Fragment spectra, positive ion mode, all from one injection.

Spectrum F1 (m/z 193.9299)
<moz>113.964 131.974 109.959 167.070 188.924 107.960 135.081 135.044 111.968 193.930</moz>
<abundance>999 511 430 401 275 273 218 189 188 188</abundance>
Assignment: Likely inorganic or metal-containing ion. It comes off at 1.6 min.

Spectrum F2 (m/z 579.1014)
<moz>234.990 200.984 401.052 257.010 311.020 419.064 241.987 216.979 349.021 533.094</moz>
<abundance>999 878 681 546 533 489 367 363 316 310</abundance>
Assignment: Ranked ion formulas (unconfirmed): C22H27O16S+ 0.54. Assuming C22H27O16S+: assigned ions: 533.094 C21H25O14S+, 234.990 C7H7O7S+, 216.979 C7H5O6S+, 200.984 C7H5O5S+. Losses from the precursor: CH2O2 to 533.094. It comes off at 1.6 min.

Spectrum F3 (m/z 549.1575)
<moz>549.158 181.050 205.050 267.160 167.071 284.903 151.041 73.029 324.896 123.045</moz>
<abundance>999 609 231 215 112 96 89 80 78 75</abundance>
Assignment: Ion formula probably C24H30NaO13+. Another ion of the same compound would help confirm this. It comes off at 2.2 min.
Peaks: 549.158 C24H30NaO13+ precursor; 267.160 C15H23O4+; 205.050 C11H9O4+; 181.050 C9H9O4+; 167.071 C9H11O3+; 123.045 C7H7O2+; 73.029 C3H5O2+

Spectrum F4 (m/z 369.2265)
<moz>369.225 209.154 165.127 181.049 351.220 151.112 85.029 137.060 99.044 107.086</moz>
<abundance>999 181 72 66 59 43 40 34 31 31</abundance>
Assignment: Low-mass fragments fit 107.086 C8H11+, 85.029 C4H5O2+. It comes off at 2.5 min.

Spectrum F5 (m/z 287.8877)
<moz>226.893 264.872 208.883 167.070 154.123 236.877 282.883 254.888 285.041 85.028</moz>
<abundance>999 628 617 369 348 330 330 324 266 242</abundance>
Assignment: Likely inorganic or metal-containing ion. A better scan would help confirm this. It comes off at 2.1 min.

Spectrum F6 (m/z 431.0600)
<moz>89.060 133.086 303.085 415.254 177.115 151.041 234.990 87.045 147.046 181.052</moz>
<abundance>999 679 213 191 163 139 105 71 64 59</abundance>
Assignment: Ranked ion formulas (unconfirmed): C12H21N2O11P2+ 0.15. Low-mass fragments fit 89.060 C4H9O2+, 87.045 C4H7O2+. It comes off at 2.1 min.

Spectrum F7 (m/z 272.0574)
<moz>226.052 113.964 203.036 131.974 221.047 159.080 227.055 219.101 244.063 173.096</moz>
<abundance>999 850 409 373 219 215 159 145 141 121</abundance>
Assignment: Ranked ion formulas (unconfirmed): C11H14NO5S+ 0.46. Losses from the precursor: CO to 244.063, CH2O2 to 226.052. It comes off at 2.2 min.

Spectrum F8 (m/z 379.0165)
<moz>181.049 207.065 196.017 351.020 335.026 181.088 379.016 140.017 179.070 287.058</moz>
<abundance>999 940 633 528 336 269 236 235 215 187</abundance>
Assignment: Ranked ion formulas (unconfirmed): C14H11N4O5S2+ 0.14. Losses from the precursor: CO to 351.020, CO2 to 335.026. It comes off at 1.9 min.

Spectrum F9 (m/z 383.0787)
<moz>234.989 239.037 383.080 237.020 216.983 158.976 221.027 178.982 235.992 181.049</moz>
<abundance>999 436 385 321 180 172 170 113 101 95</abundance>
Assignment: Losses from the precursor: C6H10O4 to 237.020, C6H10O5 to 221.027. It comes off at 2.1 min.

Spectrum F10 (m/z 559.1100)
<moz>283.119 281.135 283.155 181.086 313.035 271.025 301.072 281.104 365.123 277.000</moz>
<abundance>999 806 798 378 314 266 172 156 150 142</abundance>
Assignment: Ranked ion formulas (unconfirmed): C23H27O14S+ 0.59; C26H23O14+ 0.38. If right, neutral C23H26O14S, [M+H]+. It comes off at 1.9 min.

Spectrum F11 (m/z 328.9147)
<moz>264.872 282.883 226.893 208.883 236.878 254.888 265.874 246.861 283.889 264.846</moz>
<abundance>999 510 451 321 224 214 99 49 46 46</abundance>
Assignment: Likely inorganic or metal-containing ion. It comes off at 1.8 min.

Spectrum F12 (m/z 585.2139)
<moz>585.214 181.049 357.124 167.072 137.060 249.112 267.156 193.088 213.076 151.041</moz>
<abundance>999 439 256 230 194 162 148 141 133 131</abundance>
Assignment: Ranked ion formulas (unconfirmed): C22H37N2O16+ 0.18. It comes off at 2.5 min.

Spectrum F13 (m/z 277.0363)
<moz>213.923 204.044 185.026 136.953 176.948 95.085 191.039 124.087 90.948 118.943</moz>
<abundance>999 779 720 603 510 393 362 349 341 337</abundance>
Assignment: Low-mass fragments fit 95.085 C7H11+. It comes off at 2.2 min.

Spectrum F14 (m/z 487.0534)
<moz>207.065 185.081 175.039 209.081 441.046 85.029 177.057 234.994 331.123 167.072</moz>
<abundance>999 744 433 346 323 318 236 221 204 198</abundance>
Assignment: Ranked ion formulas (unconfirmed): C19H19O13S+ 0.62. Assuming C19H19O13S+: fragments: 441.046 C18H17O11S+, 234.994 C3H7O12+, 209.081 C11H13O4+, 207.065 C11H11O4+, 185.081 C9H13O4+, 177.057 C7H13O3S+, 175.039 C10H7O3+, 85.029 C4H5O2+. Losses from the precursor: CH2O2 to 441.046. It comes off at 1.7 min.

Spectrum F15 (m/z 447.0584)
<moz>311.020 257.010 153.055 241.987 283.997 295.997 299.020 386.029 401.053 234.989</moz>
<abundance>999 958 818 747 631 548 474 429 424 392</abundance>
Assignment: Ranked ion formulas (unconfirmed): C20H15O12+ 0.40; C17H19O12S+ 0.27. Losses from the precursor: CH2O2 to 401.053. It comes off at 1.6 min.

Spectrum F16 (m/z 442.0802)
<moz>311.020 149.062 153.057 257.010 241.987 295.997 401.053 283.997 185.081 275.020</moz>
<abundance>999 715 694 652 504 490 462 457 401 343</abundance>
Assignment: Ranked ion formulas (unconfirmed): C18H20NO10S+ 0.24. It comes off at 1.6 min.

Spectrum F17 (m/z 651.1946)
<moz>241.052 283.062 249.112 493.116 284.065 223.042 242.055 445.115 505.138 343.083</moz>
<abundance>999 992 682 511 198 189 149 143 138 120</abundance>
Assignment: Ion formula probably C28H36NaO16+. A better scan would help confirm this. It comes off at 2.4 min.
Peaks: 505.138 C24H25O12+; 223.042 C5H12NaO8+

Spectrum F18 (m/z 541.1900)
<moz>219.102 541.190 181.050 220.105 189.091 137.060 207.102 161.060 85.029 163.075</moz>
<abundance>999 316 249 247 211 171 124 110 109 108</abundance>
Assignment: Ion C23H34NaO13+, likely [M+Na]+ of C23H34O13; structure open. A better scan would help confirm this. It comes off at 2.3 min.
Peaks: 541.190 C23H34NaO13+ precursor; 219.102 C13H15O3+; 207.102 C12H15O3+; 189.091 C12H13O2+; 181.050 C9H9O4+; 163.075 C10H11O2+; 161.060 C10H9O2+; 137.060 C8H9O2+; 85.029 C4H5O2+

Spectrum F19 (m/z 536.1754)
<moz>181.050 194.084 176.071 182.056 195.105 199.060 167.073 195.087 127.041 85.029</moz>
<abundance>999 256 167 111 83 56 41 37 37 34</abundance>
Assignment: Ion C25H30NO12+, likely [M+NH4]+ of C25H26O12; structure open. Class: Tannins. It comes off at 2.2 min.
Peaks: 199.060 C9H11O5+; 181.050 C9H9O4+; 176.071 C10H10NO2+

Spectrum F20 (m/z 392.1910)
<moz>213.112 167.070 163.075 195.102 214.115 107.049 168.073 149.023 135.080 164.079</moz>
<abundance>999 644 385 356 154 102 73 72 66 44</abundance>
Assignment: [M+NH4]+ of C17H26O9; a weak lead is Dihydrosyringin, COc1cc(CCCO)cc(OC)c1OC1OC(CO)C(O)C(O)C1O or something close to it. Class: Organooxygen compounds. It comes off at 1.7 min.
Possible structures for C17H26O9 [M+NH4]+ (probability): Dihydrosyringin, COc1cc(CCCO)cc(OC)c1OC1OC(CO)C(O)C(O)C1O: 0.62; other: 0.38
Peaks: 213.112 C11H17O4+; 195.102 C11H15O3+; 167.070 C9H11O3+; 163.075 C10H11O2+; 149.023 C8H5O3+; 135.080 C9H11O+; 107.049 C7H7O+

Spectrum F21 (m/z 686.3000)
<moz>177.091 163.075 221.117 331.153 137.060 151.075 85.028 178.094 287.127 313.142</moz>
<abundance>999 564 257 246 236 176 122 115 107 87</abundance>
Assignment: [M+NH4]+ of C32H44O15; a weak lead is COc1cc(C2Oc3c(OC)cc(CCCOC4OC(CO)C(O)C(O)C4O)cc3C2COC2OC(C)C(O)C(O)C2O)ccc1O or something close to it. Class: 2-arylbenzofuran flavonoids. It comes off at 2.5 min.
Possible structures for C32H44O15 [M+NH4]+ (probability): COc1cc(C2Oc3c(OC)cc(CCCO)cc3C2COC2OC(COC3OC(C)C(O)C(O)C3O)C(O)C(O)C2O)ccc1O: 0.18; COc1cc(C2Oc3c(OC)cc(CCCOC4OC(CO)C(O)C(O)C4O)cc3C2COC2OC(C)C(O)C(O)C2O)ccc1O: 0.14; COc1cc(C2Oc3c(OC)cc(CCCO)cc3C2COC2OC(CO)C(O)C(O)C2O)ccc1OC1OC(C)C(O)C(O)C1O (in silico): 0.06; other: 0.62
Peaks: 331.153 C19H23O5+; 313.142 C19H21O4+; 287.127 C17H19O4+; 221.117 C13H17O3+; 177.091 C11H13O2+; 163.075 C10H11O2+; 151.075 C9H11O2+; 137.060 C8H9O2+; 85.028 C4H5O2+

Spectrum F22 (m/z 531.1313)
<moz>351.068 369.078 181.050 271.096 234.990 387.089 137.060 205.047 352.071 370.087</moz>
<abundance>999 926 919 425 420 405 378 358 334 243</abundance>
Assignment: Losses from the precursor: C6H10O5 to 369.078, C6H12O6 to 351.068. It comes off at 2.5 min.

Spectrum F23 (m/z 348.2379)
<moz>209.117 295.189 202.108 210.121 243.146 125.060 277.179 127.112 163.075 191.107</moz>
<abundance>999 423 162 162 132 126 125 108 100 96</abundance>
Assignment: Ion C17H34NO6+, likely [M+NH4]+ of C17H30O6; structure open. It comes off at 2.2 min.
Peaks: 295.189 C17H27O4+; 277.179 C17H25O3+; 202.108 C9H16NO4+; 191.107 C12H15O2+; 163.075 C10H11O2+; 127.112 C8H15O+; 125.060 C7H9O2+

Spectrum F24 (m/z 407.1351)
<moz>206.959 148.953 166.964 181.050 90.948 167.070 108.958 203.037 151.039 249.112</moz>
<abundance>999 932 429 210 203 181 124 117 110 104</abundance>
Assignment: Ranked ion formulas (unconfirmed): C17H27O9S+ 0.13. It comes off at 2.2 min.

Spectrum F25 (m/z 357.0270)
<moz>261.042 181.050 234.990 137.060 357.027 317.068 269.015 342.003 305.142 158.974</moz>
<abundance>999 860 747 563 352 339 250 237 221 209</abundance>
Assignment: Ranked ion formulas (unconfirmed): C14H13O9S+ 0.26; C9H18NaO9S2+ 0.08. It comes off at 2.4 min.

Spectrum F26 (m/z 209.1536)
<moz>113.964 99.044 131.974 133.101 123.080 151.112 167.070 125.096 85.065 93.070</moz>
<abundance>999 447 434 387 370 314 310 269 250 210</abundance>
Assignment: Ion C13H21O2+, likely [M+H]+ of C13H20O2; structure open. It comes off at 2.2 min.
Peaks: 151.112 C10H15O+; 133.101 C10H13+; 99.044 C5H7O2+; 93.070 C7H9+; 85.065 C5H9O+

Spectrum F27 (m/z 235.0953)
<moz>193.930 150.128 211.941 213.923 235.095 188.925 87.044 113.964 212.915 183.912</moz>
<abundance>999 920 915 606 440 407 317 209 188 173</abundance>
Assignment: Ion formula probably C11H16NaO4+. Another ion of the same compound would help confirm this. Much of the strong signal is not assigned to this ion. It comes off at 2.0 min.

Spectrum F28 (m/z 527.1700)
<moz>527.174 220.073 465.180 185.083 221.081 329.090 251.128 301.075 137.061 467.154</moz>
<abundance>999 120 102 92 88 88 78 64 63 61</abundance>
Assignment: Ion formula probably C22H32NaO13+. A better scan would help confirm this. It comes off at 1.9 min.
Possible structures for C22H32O13 [M+Na]+ (probability): CCC(=O)c1cc(OC)c(OC2OC(COC3OCC(O)(CO)C3O)C(O)C(O)C2O)c(OC)c1 (in silico): 0.10; COc1cc(C=CCO)cc(OC)c1OC1OC(COC2OCC(O)(CO)C2O)C(O)C(O)C1O: 0.03; other: 0.87
Peaks: 527.174 C22H32NaO13+ precursor; 301.075 C9H17O11+; 251.128 C14H19O4+; 221.081 C12H13O4+; 137.061 C8H9O2+

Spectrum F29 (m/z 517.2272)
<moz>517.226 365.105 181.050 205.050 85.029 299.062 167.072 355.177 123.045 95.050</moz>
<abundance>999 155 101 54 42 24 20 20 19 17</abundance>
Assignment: Ion C22H38NaO12+, likely [M+Na]+ of C22H38O12; structure open. Another ion of the same compound would help confirm this. It comes off at 2.3 min.
Peaks: 517.226 C22H38NaO12+ precursor; 355.177 C18H27O7+; 299.062 C9H15O11+; 205.050 C11H9O4+; 181.050 C9H9O4+; 167.072 C9H11O3+; 123.045 C7H7O2+; 95.050 C6H7O+; 85.029 C4H5O2+

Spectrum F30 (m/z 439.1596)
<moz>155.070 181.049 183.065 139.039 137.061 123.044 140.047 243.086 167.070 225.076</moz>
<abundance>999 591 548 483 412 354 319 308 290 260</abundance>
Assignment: Ion C21H27O10+, likely [M+H]+ of C21H26O10; structure open. It comes off at 2.0 min.
Peaks: 243.086 C11H15O6+; 225.076 C11H13O5+; 183.065 C9H11O4+; 181.049 C9H9O4+; 167.070 C9H11O3+; 155.070 C8H11O3+; 139.039 C7H7O3+; 123.044 C7H7O2+

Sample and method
Organism: Homo sapiens
Acquired on: Q Exactive
Preparation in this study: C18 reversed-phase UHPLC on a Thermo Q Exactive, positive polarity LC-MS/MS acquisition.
Run details: material: feces; method: C18 RP-UHPLC, positive mode, Q Exactive
Title: ONR HumanStudy
